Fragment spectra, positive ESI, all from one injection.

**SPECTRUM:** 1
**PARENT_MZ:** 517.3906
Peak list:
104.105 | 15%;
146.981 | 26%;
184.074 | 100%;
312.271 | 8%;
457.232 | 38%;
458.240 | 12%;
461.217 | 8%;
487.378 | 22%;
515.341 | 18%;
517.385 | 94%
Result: Precursor loses CH2O to 487.378. Observed at 6.5 min.

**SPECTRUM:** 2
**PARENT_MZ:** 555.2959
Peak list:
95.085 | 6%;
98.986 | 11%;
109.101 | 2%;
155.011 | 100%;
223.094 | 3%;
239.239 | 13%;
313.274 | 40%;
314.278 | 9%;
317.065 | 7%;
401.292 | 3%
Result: Probably LPI 16:0, C25H49O12P, as [M+H-H2O]+. Observed at 6.9 min.
Peaks: m/z 95.085 C7H11+; m/z 155.011 C3H8O5P+; m/z 313.274 C19H37O3+; m/z 317.065 C9H18O10P+

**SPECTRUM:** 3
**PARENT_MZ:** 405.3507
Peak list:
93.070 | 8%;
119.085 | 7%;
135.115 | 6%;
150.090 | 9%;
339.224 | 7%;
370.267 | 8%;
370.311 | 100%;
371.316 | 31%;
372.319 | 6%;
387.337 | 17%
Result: Best ion formula, uncertain: C25H45N2O2+. Observed at 6.5 min.
Peaks: m/z 93.070 C7H9+; m/z 119.085 C9H11+; m/z 370.311 C25H40NO+ loss of H2O + NH3; m/z 387.337 C25H43N2O+ loss of H2O
Possible structures for C25H41NO2 [M+NH4]+ (probability): CCC1C(O)C2C3CCC(C(C)CC#N)C3(C)CCC2C2(C)CCC(O)CC12 (0.05); CNC(=O)CCC(C)C1CCC2C3CC=C4CC(O)CCC4(C)C3CCC12C (0.04); none of these (0.91)

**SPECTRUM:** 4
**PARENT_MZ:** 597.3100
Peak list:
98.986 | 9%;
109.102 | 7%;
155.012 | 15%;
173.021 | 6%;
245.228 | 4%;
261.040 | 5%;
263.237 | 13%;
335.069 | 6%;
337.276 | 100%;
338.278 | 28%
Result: Tentatively the lipid LPI 18:2 (C27H49O12P, [M+H]+). Observed at 6.5 min.
Peaks: m/z 109.102 C8H13+; m/z 173.021 C3H10O6P+; m/z 261.040 C13H9O6+; m/z 263.237 C18H31O+; m/z 337.276 C21H37O3+

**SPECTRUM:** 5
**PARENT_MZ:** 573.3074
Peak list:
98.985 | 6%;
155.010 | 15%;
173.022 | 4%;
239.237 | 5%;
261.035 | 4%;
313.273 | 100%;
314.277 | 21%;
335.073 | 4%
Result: Probably LPI 16:0, C25H49O12P, as [M+H]+. Observed at 6.9 min.
Peaks: m/z 98.985 H4O4P+; m/z 155.010 C3H8O5P+; m/z 173.022 C3H10O6P+; m/z 239.237 C16H31O+; m/z 313.273 C19H37O3+

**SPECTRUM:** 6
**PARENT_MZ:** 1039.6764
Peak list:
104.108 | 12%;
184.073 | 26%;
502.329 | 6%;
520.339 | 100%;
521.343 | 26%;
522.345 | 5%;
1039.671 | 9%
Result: Best ion formula, uncertain: C52H101N2O14P2+. Much of the strong signal is not assigned to this ion. Observed at 6.9 min.

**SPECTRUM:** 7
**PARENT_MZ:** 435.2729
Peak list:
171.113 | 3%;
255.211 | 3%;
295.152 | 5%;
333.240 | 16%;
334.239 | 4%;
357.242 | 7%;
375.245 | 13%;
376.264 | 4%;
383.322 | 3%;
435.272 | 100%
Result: Best ion formula, uncertain: C23H40NaO6+. A better scan would help confirm this. Observed at 6.6 min.

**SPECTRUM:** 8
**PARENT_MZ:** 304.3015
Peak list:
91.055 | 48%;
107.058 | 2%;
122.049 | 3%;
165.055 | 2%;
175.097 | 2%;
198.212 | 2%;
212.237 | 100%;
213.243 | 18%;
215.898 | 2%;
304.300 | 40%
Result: Likely Benzododecinium, CCCCCCCCCCCC[N+](C)(C)Cc1ccccc1 or a close isomer (C21H38N, [M]+). Class: Benzene and substituted derivatives. A better scan would help confirm this. Observed at 6.8 min.
Peaks: m/z 212.237 C14H30N+ loss of C7H8; m/z 304.300 C21H38N+ (precursor)
Possible structures for C21H38N [M]+ (probability): Benzododecinium, CCCCCCCCCCCC[N+](C)(C)Cc1ccccc1 (0.89); none of these (0.11)

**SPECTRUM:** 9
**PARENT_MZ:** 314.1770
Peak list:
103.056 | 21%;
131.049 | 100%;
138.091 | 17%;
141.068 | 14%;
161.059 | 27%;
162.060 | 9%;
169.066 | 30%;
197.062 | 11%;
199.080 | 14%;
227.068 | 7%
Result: Ion formula C19H24NO3+; adduct and structure open. Class: Benzodioxoles. A better scan would help confirm this. Observed at 6.7 min.
Peaks: m/z 131.049 C9H7O+; m/z 138.091 C8H12NO+; m/z 169.066 C12H9O+

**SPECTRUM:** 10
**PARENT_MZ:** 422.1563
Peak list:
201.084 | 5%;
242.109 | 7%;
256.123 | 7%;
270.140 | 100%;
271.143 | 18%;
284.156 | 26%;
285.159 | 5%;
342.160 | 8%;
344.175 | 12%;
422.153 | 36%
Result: [M+H]+ of C20H24FN3O4S; a weak lead is CC(C)c1nc(N(C)S(C)(=O)=O)nc(-c2ccc(F)cc2)c1C=CC1OCCO1 or something close to it. Observed at 6.6 min.
Peaks: m/z 242.109 C14H13FN3+; m/z 270.140 C16H17FN3+; m/z 284.156 C17H19FN3+; m/z 342.160 C19H21FN3O2+ loss of CH4O2S; m/z 344.175 C19H23FN3O2+ loss of CH2O2S; m/z 422.153 C20H25FN3O4S+ (precursor)

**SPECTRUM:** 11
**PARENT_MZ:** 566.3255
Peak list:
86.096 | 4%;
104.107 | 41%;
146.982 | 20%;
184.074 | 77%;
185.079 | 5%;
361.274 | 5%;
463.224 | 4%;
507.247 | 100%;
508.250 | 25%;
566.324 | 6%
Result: Tentatively the lipid LPC 20:4 (C28H50NO7P, [M+Na]+). Observed at 7.0 min.
Peaks: m/z 86.096 C5H12N+; m/z 104.107 C5H14NO+; m/z 146.982 C2H5NaO4P+; m/z 463.224 C23H37NaO6P+; m/z 507.247 C25H41NaO7P+ loss of C3H9N; m/z 566.324 C28H50NNaO7P+ (precursor)

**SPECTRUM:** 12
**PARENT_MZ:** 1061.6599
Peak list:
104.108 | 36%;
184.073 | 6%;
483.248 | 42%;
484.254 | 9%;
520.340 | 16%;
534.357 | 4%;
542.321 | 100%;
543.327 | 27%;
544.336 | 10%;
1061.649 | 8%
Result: Best ion formula, uncertain: C52H100N2NaO14P2+. Much of the strong signal is not assigned to this ion. Observed at 6.9 min.

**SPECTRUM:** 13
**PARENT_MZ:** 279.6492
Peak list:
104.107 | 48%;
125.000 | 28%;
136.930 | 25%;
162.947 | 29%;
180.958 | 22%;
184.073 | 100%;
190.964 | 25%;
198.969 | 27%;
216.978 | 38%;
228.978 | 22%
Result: Unassigned. Observed at 6.9 min.

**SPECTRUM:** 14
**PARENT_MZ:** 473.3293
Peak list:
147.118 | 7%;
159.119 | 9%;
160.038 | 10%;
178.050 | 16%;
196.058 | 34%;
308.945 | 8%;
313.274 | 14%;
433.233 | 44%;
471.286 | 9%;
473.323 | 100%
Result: Best ion formula, uncertain: C29H45O5+. Observed at 7.1 min.

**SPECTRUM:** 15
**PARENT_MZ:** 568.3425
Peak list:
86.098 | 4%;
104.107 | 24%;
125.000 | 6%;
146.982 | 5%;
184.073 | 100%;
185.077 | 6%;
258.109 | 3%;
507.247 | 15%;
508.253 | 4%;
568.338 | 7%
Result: Tentatively the lipid LPC 22:6 (C30H50NO7P, [M+H]+). Observed at 7.0 min.
Peaks: m/z 104.107 C5H14NO+; m/z 125.000 C2H6O4P+; m/z 184.073 C5H15NO4P+; m/z 568.338 C30H51NO7P+ (precursor)

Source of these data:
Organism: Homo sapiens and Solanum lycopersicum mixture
MS platform: maXis
Extract: 70/30 methanol/water, SPE Oasis HLB
Serum percent: 50
Material: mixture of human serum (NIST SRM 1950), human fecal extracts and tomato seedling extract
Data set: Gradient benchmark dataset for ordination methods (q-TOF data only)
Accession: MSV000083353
